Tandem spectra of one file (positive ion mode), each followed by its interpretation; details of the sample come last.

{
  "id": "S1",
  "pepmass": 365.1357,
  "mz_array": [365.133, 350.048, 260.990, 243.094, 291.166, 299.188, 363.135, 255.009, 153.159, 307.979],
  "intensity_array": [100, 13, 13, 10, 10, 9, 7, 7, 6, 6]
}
The ion is C20H22NaO5+. This ion alone may not settle the call. Retention 51 s.

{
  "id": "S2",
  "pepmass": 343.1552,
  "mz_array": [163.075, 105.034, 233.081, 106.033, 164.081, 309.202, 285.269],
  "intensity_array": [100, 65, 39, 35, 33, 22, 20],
  "ion": ["C10H11O2+", "C7H5O+", "C13H13O4+", "", "", "", ""]
}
Likely Di(propylene glycol) dibenzoate, CC(COCC(C)OC(=O)c1ccccc1)OC(=O)c1ccccc1 or a close isomer (C20H22O5, [M+H]+). Retention 54 s.
Chance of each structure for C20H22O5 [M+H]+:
  Di(propylene glycol) dibenzoate, CC(COCC(C)OC(=O)c1ccccc1)OC(=O)c1ccccc1: 29%
  2-(2-benzoyloxypropoxy)propyl benzoate, CC(COC(=O)c1ccccc1)OCC(C)OC(=O)c1ccccc1: 11%
  3-(3-benzoyloxypropoxy)propyl benzoate, O=C(OCCCOCCCOC(=O)c1ccccc1)c1ccccc1: 10%
  2-(1-benzoyloxypropan-2-yloxy)propyl benzoate, CC(COC(=O)c1ccccc1)OC(C)COC(=O)c1ccccc1: 9%
  none of these: 41%

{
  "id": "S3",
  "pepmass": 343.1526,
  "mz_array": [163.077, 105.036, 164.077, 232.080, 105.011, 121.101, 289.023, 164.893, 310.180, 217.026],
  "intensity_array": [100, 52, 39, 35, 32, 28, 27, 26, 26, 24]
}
[M+H]+ of C20H22O5; a weak lead is Di(propylene glycol) dibenzoate, CC(COCC(C)OC(=O)c1ccccc1)OC(=O)c1ccccc1 or something close to it. Much of the strong signal is not assigned to this ion. Retention 163 s.

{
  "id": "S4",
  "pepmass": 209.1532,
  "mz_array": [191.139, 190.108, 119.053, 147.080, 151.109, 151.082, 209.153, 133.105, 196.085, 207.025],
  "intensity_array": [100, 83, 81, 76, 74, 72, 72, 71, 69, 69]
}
Ion formula probably C13H21O2+. A better scan would help confirm this. Much of the strong signal is not assigned to this ion. Retention 193 s.

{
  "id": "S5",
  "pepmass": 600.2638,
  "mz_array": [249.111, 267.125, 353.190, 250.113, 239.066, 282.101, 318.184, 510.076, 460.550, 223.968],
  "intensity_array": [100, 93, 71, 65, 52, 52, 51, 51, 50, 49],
  "ion": ["C14H17O4+", "", "", "", "", "", "C22H24NO+", "", "", "C4H2NO10+"]
}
Ion formula probably C28H42NO13+. Retention 196 s.

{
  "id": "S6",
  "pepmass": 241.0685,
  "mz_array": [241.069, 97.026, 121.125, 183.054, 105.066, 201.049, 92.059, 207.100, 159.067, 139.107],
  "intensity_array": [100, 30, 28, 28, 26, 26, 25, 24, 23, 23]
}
Ion formula probably C9H14NaO6+. A better scan would help confirm this. Much of the strong signal is not assigned to this ion. Retention 205 s.

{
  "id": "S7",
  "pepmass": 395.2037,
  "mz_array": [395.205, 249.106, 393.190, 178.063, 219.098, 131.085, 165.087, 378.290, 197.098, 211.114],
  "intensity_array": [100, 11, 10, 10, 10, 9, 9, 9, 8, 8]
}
Ion formula probably C19H32NaO7+. This ion alone may not settle the call. Retention 217 s.

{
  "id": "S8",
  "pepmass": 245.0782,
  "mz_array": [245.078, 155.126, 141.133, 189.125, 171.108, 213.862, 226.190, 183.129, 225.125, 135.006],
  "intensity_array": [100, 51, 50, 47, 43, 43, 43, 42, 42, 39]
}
Ion formula probably C12H14NaO4+. This ion alone may not settle the call. Much of the strong signal is not assigned to this ion. Retention 307 s.

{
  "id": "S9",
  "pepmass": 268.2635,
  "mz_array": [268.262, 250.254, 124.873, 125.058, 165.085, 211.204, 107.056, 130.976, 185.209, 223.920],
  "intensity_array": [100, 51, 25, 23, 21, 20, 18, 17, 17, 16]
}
Ion formula probably C17H34NO+. This ion alone may not settle the call. Retention 334 s.

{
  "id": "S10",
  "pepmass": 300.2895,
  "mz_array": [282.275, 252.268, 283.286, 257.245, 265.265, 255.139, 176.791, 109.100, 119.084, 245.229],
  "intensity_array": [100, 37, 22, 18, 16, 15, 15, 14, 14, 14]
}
The ion is C18H38NO2+. Much of the strong signal is not assigned to this ion. Retention 345 s.

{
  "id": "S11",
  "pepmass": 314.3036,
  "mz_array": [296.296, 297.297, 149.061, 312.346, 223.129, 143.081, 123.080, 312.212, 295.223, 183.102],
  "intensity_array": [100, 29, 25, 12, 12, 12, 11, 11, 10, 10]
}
Ion formula probably C19H40NO2+. Retention 364 s.

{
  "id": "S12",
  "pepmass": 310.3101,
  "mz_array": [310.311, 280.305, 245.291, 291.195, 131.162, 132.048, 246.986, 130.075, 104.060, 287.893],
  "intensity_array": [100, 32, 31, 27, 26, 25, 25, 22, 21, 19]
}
Ion formula probably C20H40NO+. This ion alone may not settle the call. Much of the strong signal is not assigned to this ion. Retention 380 s.

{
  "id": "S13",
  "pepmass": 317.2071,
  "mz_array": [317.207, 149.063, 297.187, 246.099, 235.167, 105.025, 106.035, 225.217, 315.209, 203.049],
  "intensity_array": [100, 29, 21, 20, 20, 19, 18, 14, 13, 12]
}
Ion formula probably C18H30NaO3+. This ion alone may not settle the call. Much of the strong signal is not assigned to this ion. Retention 388 s.

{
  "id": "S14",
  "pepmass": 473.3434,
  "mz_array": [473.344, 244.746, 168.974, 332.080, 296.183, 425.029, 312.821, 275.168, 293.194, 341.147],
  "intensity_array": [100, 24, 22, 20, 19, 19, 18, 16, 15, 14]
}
Ion formula probably C24H50NaO7+. This ion alone may not settle the call. Much of the strong signal is not assigned to this ion. Retention 407 s.

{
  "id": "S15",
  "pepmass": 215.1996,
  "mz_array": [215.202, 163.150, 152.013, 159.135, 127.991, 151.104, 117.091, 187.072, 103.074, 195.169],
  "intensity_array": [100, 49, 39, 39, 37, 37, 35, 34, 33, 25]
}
Ion formula probably C13H27O2+. A better scan would help confirm this. Retention 413 s.

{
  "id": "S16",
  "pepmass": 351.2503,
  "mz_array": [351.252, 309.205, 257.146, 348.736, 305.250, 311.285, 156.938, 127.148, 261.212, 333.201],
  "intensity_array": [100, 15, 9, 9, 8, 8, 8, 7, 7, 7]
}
Ion formula probably C19H36NaO4+. This ion alone may not settle the call. Retention 427 s.

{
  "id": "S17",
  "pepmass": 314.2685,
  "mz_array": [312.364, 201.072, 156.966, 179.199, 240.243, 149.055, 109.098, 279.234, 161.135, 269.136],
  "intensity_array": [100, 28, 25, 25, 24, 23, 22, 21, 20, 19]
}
Ion formula probably C18H36NO3+. Much of the strong signal is not assigned to this ion. Retention 433 s.

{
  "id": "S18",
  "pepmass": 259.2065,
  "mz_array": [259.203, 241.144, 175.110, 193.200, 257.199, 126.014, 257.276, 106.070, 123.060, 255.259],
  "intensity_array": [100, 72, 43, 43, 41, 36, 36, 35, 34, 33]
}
Ion formula probably C18H27O+. A better scan would help confirm this. Much of the strong signal is not assigned to this ion. Retention 441 s.

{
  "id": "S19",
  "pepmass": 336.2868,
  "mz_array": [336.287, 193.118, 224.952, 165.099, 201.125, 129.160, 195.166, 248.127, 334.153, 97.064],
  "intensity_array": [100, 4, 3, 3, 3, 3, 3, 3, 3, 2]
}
Ion formula probably C19H39NNaO2+. This ion alone may not settle the call. Retention 442 s.

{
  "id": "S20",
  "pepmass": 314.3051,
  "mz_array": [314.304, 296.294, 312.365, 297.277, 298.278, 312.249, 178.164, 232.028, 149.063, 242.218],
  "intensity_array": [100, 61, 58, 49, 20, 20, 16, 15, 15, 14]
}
Ion formula probably C19H40NO2+. Retention 442 s.

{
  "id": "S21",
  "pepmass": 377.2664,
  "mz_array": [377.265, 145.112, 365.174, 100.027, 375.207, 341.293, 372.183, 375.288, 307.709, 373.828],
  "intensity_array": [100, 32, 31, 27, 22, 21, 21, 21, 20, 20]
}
Ion formula probably C21H38NaO4+. This ion alone may not settle the call. Retention 445 s.

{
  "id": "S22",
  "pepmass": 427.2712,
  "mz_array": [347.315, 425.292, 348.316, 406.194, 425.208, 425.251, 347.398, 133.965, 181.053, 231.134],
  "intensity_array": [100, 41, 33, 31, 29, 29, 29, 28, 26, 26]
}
Likely 2-[2-(2-tetradecoxyethoxy)ethoxy]ethyl hydrogen sulfate, CCCCCCCCCCCCCCOCCOCCOCCOS(=O)(=O)O or a close isomer (C20H42O7S, [M+H]+). Much of the strong signal is not assigned to this ion. Retention 449 s.

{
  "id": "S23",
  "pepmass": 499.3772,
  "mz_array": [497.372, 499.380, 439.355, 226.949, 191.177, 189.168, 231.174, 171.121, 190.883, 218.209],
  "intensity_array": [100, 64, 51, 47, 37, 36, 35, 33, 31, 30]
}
Ion formula probably C32H51O4+. Much of the strong signal is not assigned to this ion. Retention 478 s.

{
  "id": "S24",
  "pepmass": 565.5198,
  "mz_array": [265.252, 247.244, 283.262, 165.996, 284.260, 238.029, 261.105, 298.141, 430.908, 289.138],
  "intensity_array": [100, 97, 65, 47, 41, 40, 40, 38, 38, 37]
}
Ion formula probably C36H69O4+. Much of the strong signal is not assigned to this ion. Retention 490 s.

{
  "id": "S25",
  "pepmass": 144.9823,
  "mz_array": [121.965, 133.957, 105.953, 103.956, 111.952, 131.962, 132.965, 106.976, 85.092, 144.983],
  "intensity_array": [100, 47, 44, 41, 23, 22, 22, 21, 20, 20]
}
Likely inorganic or metal-containing ion. Retention 492 s.

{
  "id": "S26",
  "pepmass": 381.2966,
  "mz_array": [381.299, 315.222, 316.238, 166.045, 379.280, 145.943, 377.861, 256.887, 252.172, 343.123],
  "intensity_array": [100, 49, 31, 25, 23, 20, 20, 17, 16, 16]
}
Ion formula probably C21H42NaO4+. This ion alone may not settle the call. Retention 495 s.

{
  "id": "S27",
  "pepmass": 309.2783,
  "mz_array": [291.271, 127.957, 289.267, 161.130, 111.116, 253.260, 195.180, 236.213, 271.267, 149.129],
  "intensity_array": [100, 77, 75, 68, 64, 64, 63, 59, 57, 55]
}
Ion formula probably C20H37O2+. Much of the strong signal is not assigned to this ion. Retention 499 s.

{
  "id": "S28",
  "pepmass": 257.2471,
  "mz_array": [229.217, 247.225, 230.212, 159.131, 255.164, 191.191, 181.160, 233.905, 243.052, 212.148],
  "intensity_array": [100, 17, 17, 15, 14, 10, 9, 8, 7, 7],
  "ion": ["C14H29O2+ (loss of C2H4)", "", "", "", "", "", "", "", "", ""]
}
Likely Ethyl myristate, CCCCCCCCCCCCCC(=O)OCC or a close isomer (C16H32O2, [M+H]+). Retention 521 s.
Chance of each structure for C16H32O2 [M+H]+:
  Ethyl myristate, CCCCCCCCCCCCCC(=O)OCC: 84%
  none of these: 16%

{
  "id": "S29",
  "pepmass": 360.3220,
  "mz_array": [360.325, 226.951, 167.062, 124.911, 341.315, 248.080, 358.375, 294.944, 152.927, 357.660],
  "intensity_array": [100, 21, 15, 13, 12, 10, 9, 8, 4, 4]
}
Ion formula probably C22H43NNaO+. This ion alone may not settle the call. Retention 529 s.

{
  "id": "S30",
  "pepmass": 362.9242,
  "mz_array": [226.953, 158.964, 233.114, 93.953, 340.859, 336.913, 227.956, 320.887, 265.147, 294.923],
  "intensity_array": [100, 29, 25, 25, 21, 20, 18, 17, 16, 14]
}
Likely inorganic or metal-containing ion. Retention 540 s.

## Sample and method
Organism or sample type: Homo sapiens
Mass spectrometer: maXis
Study design: Skin swabs from many body sites of two healthy volunteers were analysed by LC-MS/MS to map the molecular composition of the skin surface in 3D. Beauty products used by the subjects and blanks are also included.
Preparation in this study: Moist swabs (50% ethanol), extracted in ethanol-water (1:1); reverse-phase C18 LC, ESI positive, Bruker maXis Impact MS/MS.
Material: skin swab
Extract: ethanol-water (1:1)
Clinical group: healthy
Method: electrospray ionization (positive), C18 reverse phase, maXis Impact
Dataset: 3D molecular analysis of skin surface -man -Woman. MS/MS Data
